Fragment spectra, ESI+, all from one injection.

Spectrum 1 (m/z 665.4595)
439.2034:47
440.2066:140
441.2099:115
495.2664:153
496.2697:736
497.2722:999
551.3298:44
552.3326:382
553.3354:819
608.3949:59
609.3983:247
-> Neutral losses: C4H8 to 609.3983. Ion formula probably C42H64O4P+. The selected precursor is its M+2 isotope peak. Observed at 58.5 min.

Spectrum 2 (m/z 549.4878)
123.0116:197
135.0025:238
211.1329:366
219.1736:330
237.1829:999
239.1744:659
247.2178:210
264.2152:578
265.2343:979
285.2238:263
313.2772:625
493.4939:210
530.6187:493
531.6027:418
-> Ion formula probably C35H65O4+. A better scan would help confirm this. Some main peaks are unassigned, so the spectrum may be mixed. Observed at 58.5 min.

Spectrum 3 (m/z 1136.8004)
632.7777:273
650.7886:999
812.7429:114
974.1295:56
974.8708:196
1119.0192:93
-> Ion formula probably C60H114NO18+. A better scan would help confirm this. Observed at 59.9 min.

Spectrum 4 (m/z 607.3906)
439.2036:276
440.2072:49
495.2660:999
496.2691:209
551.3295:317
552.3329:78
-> Neutral losses: C4H8 to 551.3295. Likely formula C38H55O4P ([M+H]+, ion C38H56O4P+). Estimated probability 0.85. Observed at 58.5 min.
Candidates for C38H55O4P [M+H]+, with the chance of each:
CC(C)(C)c1ccc(OP(=O)(Oc2ccc(C(C)(C)C)cc2C(C)(C)C)Oc2ccc(C(C)(C)C)cc2C(C)(C)C)cc1 (in silico) 20%
something else 80%

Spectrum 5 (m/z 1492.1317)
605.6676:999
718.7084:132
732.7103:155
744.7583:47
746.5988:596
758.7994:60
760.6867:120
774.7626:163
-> The ion is C82H161N2O16P2+. Another ion of the same compound would help confirm this. Some main peaks are unassigned, so the spectrum may be mixed. Observed at 59.4 min.

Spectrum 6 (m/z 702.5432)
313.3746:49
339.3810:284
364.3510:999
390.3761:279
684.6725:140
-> The ion is C39H77NO7P+. A better scan would help confirm this. Some main peaks are unassigned, so the spectrum may be mixed. Observed at 58.1 min.

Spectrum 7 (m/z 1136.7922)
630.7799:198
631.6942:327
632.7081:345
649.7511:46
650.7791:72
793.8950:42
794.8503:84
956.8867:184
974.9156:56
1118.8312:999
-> Ion formula probably C60H112NO18+. The selected precursor is its M+2 isotope peak. Observed at 58.8 min.

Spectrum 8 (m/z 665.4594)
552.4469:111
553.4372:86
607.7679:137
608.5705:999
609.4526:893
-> Ion formula probably C42H64O4P+. The selected precursor is its M+2 isotope peak. Observed at 60.1 min.

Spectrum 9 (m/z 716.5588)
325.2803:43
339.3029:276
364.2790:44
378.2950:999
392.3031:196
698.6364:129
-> The ion is C40H79NO7P+. A better scan would help confirm this. Observed at 59.9 min.

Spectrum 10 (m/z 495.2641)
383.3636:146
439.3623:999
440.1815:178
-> The ion is C30H40O4P+. A better scan would help confirm this. Some main peaks are unassigned, so the spectrum may be mixed. Observed at 58.6 min.

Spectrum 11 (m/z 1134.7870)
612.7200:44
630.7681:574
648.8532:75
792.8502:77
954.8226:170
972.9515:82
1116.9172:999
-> Ion formula probably C60H112NO18+. A better scan would help confirm this. Some main peaks are unassigned, so the spectrum may be mixed. Observed at 58.7 min.

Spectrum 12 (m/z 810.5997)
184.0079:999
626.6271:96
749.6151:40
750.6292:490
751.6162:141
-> Ion formula probably C46H85NO8P+. A better scan would help confirm this. Observed at 58.2 min.

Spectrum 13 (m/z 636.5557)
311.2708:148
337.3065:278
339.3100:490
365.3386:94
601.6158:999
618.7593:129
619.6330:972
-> Reads as inorganic or metal-containing ion. Estimated probability 0.80. Observed at 59.7 min.

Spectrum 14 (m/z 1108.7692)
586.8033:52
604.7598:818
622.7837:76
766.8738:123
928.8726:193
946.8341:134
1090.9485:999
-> Ion formula probably C58H110NO18+. A better scan would help confirm this. Some main peaks are unassigned, so the spectrum may be mixed. Observed at 58.8 min.

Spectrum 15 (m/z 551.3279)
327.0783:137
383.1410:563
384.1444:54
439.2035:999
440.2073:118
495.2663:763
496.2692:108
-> Neutral losses: C4H8 to 495.2663. [M+H]+ of C34H47O4P; a weak lead is bis(2,4-ditert-butylphenyl) phenyl phosphate, CC(C)(C)c1ccc(OP(=O)(Oc2ccccc2)Oc2ccc(C(C)(C)C)cc2C(C)(C)C)c(C(C)(C)C)c1 or something close to it. Estimated probability 0.52. Observed at 58.6 min.
Candidates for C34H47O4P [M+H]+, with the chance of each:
bis(2,4-ditert-butylphenyl) phenyl phosphate, CC(C)(C)c1ccc(OP(=O)(Oc2ccccc2)Oc2ccc(C(C)(C)C)cc2C(C)(C)C)c(C(C)(C)C)c1 34%
something else 66%

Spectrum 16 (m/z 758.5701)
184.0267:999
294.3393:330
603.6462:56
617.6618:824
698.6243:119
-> Ion formula probably C42H81NO8P+. A better scan would help confirm this. Some main peaks are unassigned, so the spectrum may be mixed. Observed at 58.0 min.

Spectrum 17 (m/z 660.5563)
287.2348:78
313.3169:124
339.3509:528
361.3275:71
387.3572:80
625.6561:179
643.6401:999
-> The ion is C41H74NO5+. A better scan would help confirm this. Some main peaks are unassigned, so the spectrum may be mixed. Observed at 59.1 min.

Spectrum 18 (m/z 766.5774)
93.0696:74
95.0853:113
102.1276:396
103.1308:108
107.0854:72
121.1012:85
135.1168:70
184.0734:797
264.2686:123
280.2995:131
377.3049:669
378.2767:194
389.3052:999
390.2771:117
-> Low-mass fragments fit 121.1012 C9H13+, 102.1276 C6H16N+, 95.0853 C7H11+. Observed at 58.8 min.

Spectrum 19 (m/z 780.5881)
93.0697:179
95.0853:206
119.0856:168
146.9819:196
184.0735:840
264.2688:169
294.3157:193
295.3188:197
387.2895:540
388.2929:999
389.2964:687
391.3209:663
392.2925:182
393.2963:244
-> Low-mass fragments fit 119.0856 C9H11+, 95.0853 C7H11+, 93.0697 C7H9+. Observed at 59.8 min.

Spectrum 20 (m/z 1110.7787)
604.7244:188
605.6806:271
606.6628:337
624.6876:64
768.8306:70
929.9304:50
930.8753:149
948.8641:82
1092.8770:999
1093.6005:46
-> Ion formula probably C58H110NO18+. The selected precursor is its M+2 isotope peak. Observed at 58.9 min.

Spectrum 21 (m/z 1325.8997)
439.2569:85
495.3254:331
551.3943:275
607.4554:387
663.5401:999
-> Ion formula probably C84H127O8P2+. Another ion of the same compound would help confirm this. Some main peaks are unassigned, so the spectrum may be mixed. Observed at 58.6 min.

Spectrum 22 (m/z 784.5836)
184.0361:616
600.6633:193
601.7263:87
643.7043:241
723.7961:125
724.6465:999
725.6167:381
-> Ion formula probably C44H83NO8P+. A better scan would help confirm this. Some main peaks are unassigned, so the spectrum may be mixed. Observed at 59.2 min.

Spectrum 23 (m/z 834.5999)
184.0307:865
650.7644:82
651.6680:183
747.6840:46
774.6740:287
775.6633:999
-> Ion formula probably C48H85NO8P+. A better scan would help confirm this. Some main peaks are unassigned, so the spectrum may be mixed. Observed at 57.8 min.

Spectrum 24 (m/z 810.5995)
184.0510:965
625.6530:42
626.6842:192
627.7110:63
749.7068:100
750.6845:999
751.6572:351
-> Ion formula probably C46H85NO8P+. Some main peaks are unassigned, so the spectrum may be mixed. Observed at 59.2 min.

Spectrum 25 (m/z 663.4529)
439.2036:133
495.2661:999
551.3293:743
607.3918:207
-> Neutral losses: C4H8 to 607.3918. [M+H]+ of C42H63O4P, probably Tris(2,4-di-tert-butylphenyl)phosphate, CC(C)(C)c1ccc(OP(=O)(Oc2ccc(C(C)(C)C)cc2C(C)(C)C)Oc2ccc(C(C)(C)C)cc2C(C)(C)C)c(C(C)(C)C)c1. Estimated probability 0.80. Observed at 59.4 min.
Candidates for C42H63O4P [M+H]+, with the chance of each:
Tris(2,4-di-tert-butylphenyl)phosphate, CC(C)(C)c1ccc(OP(=O)(Oc2ccc(C(C)(C)C)cc2C(C)(C)C)Oc2ccc(C(C)(C)C)cc2C(C)(C)C)c(C(C)(C)C)c1 80%
tris(3,5-ditert-butylphenyl) phosphate, CC(C)(C)c1cc(OP(=O)(Oc2cc(C(C)(C)C)cc(C(C)(C)C)c2)Oc2cc(C(C)(C)C)cc(C(C)(C)C)c2)cc(C(C)(C)C)c1 4%
something else 16%

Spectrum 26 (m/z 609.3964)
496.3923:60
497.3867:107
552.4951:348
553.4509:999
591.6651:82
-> Ion formula probably C38H56O4P+. The selected precursor is its M+2 isotope peak. Observed at 58.7 min.

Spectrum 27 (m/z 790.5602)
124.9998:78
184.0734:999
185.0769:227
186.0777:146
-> A weak lead: PS 36:1, C42H80NO10P, [M+H]+. This spectrum alone may not be enough to confirm it. Estimated probability 0.56. Observed at 60.2 min.

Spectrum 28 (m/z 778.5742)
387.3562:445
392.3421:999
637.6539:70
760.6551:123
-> The ion is C45H81NO7P+. A better scan would help confirm this. Estimated probability 0.98. Observed at 59.0 min.

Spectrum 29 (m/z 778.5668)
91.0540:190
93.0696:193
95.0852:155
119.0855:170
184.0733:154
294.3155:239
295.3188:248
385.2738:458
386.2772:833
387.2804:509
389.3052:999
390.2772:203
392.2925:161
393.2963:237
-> Low-mass fragments fit 119.0855 C9H11+, 93.0696 C7H9+, 91.0540 C7H7+. Commonly read as 91.0540 (benzyl or tropylium), though other structures fit. Observed at 58.0 min.

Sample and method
Source: Homo sapiens
Instrument: LTQ Orbitrap Velos
Time: 48 h
Treatment: mock infection (no virus)
Method: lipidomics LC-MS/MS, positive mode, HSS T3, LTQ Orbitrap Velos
Material: primary lung fibroblasts
Title: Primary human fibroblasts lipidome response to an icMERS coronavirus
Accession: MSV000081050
